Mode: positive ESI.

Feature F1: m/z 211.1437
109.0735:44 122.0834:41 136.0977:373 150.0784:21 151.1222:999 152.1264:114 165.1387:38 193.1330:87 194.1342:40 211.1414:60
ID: Ion C11H19N2O2+, likely [M+H]+ of C11H18N2O2; structure open. RT 97 s.
Peak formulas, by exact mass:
  151.1222 C9H15N2+ loss of C2H4O2
  193.1330 C11H17N2O+ loss of H2O
  211.1414 precursor

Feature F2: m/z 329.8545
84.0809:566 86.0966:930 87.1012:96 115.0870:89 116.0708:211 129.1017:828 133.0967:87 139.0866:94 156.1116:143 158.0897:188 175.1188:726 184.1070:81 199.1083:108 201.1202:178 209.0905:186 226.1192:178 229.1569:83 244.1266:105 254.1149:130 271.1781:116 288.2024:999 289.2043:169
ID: Small ions: 116.0708 C5H10NO2+, 115.0870 C5H11N2O+, 86.0966 C5H12N+, 84.0809 C5H10N+. Often a marker: 86.0966 (leucine or isoleucine immonium), 84.0809 (lysine or pipecolate immonium); isomers are possible. RT 181 s.

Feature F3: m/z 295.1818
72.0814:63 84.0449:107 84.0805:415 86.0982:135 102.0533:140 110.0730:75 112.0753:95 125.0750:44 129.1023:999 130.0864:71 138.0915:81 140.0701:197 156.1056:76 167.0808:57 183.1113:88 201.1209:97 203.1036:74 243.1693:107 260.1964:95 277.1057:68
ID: Ranked ion formulas (unconfirmed): C19H23N2O+ 0.52. If right, neutral C19H22N2O, [M+H]+. Assuming C19H23N2O+: peaks explained: 138.0915 C8H12NO+, 129.1023 C6H13N2O+, 112.0753 C6H10NO+, 84.0805 C5H10N+, 84.0449 C4H6NO+, 72.0814 C4H10N+. RT 186 s.

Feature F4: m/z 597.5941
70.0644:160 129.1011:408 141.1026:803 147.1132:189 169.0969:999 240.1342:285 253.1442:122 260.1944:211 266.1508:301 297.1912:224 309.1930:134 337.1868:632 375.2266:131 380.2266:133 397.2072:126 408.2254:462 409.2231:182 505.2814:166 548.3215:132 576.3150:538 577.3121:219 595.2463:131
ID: Small ions: 141.1026 C7H13N2O+, 70.0644 C4H8N+. Often a marker: 70.0644 (proline immonium); isomers are possible. RT 214 s.

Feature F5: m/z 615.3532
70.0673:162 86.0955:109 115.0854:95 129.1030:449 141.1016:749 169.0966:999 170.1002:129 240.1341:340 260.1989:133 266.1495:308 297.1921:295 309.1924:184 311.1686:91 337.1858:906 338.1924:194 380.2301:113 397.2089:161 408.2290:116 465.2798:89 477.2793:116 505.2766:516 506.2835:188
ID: Small ions: 129.1030 C6H13N2O+, 115.0854 C5H11N2O+, 86.0955 C5H12N+. RT 214 s.

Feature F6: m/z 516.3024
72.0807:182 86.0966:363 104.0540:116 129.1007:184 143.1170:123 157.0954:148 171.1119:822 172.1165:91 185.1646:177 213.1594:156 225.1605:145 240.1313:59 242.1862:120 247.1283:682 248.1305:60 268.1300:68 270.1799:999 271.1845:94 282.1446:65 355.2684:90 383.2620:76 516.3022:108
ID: Ion C23H42N5O8+, likely [M+H]+ of C23H41N5O8; structure open. This scan alone may not settle the call. RT 215 s.
Peak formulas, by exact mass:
  72.0807 C4H10N+
  86.0966 C5H12N+
  143.1170 C7H15N2O+
  171.1119 C8H15N2O2+
  185.1646 C10H21N2O+
  213.1594 C11H21N2O2+
  225.1605 C12H21N2O2+
  242.1862 C12H24N3O2+
  247.1283 C10H19N2O5+
  270.1799 C13H24N3O3+
  282.1446 C13H20N3O4+
  355.2684 C18H35N4O3+
  516.3022 precursor

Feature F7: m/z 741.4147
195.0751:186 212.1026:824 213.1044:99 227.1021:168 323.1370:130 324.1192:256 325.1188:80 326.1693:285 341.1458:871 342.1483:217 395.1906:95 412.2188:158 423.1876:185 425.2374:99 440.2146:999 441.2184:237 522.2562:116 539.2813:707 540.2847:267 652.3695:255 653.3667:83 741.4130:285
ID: Unassigned. RT 222 s.

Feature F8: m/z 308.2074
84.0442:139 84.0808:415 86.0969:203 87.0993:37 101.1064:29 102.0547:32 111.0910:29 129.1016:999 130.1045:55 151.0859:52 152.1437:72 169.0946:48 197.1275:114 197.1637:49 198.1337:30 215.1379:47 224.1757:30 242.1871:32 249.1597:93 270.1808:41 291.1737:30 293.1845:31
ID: Small ions: 86.0969 C5H12N+, 84.0808 C5H10N+, 84.0442 C4H6NO+. Often a marker: 86.0969 (leucine or isoleucine immonium), 84.0808 (lysine or pipecolate immonium); isomers are possible. RT 233 s.

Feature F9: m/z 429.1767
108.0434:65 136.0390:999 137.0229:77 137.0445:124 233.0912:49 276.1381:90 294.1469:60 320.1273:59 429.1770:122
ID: Ranked ion formulas (unconfirmed): C21H25N4O6+ 0.30. RT 273 s.

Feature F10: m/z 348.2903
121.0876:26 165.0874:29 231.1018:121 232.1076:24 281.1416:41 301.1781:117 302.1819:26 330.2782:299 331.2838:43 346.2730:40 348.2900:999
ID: Tentative composition C22H38NO2+. RT 359 s.

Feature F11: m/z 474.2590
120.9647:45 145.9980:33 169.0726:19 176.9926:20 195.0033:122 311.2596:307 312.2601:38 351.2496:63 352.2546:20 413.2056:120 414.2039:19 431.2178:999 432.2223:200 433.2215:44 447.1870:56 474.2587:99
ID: Tentatively the lipid LPE 16:1 (C21H42NO7P, [M+Na]+). RT 392 s.
Peak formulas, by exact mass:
  195.0033 C3H9NaO6P+
  311.2596 C19H35O3+
  351.2496 C19H36NaO4+
  413.2056 C19H35NaO6P+ loss of C2H7NO
  431.2178 C19H37NaO7P+ loss of C2H5N
  474.2587 precursor

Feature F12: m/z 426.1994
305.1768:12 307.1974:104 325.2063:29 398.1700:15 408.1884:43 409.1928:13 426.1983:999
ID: Ranked ion formulas (unconfirmed): C24H26F2N3O2+ 0.23. Losses from the precursor: H2O to 408.1884. RT 409 s.

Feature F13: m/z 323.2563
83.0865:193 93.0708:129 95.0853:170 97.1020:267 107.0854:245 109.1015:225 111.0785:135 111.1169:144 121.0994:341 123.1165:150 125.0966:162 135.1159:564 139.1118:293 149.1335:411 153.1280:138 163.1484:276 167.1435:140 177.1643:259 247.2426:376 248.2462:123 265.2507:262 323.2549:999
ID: Tentative composition C18H36NaO3+. RT 459 s.
Peak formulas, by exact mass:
  83.0865 C6H11+
  93.0708 C7H9+
  95.0853 C7H11+
  97.1020 C7H13+
  107.0854 C8H11+
  109.1015 C8H13+
  111.0785 C5H12NaO+
  111.1169 C8H15+
  123.1165 C9H15+
  125.0966 C8H13O+
  135.1159 C10H15+
  139.1118 C9H15O+
  149.1335 C11H17+
  153.1280 C10H17O+
  163.1484 C12H19+
  167.1435 C11H19O+
  177.1643 C13H21+
  247.2426 C18H31+ loss of H5NaO3
  323.2549 precursor

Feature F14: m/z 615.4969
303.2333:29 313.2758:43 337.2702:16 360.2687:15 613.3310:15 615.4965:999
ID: Tentative composition C37H68NaO5+. This scan alone may not settle the call. RT 720 s.

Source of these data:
Source given for the study: food metagenome
Mass spectrometer: maXis
Extract: ethanol
Method: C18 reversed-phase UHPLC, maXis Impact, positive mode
Material: turkey
Dataset: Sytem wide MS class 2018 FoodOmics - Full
